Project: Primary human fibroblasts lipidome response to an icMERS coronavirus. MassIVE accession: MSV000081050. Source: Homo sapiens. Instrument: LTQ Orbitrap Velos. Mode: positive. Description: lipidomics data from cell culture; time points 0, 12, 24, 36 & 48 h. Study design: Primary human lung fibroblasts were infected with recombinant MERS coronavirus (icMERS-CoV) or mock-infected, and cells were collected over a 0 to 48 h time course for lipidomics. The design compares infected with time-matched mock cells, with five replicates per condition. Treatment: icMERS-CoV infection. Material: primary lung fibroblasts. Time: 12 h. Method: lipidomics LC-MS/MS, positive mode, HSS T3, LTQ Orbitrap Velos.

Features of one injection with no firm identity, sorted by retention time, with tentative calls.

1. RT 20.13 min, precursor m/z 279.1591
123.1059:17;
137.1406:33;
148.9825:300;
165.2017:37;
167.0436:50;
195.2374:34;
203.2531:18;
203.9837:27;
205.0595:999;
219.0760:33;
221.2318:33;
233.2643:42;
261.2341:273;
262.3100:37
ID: The ion is C16H23O4+. A better scan would help confirm this. Some main peaks are unassigned, so the spectrum may be mixed.

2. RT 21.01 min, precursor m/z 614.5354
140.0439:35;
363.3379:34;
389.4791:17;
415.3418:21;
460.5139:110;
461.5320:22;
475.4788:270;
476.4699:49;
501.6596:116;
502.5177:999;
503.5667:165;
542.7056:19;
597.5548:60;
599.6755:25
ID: Reads as inorganic or metal-containing ion.

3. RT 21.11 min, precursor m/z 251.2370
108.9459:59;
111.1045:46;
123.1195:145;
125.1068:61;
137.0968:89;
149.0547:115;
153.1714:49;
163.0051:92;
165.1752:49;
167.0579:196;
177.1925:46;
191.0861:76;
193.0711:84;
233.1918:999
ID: The ion is C17H31O+. A better scan would help confirm this. Some main peaks are unassigned, so the spectrum may be mixed.
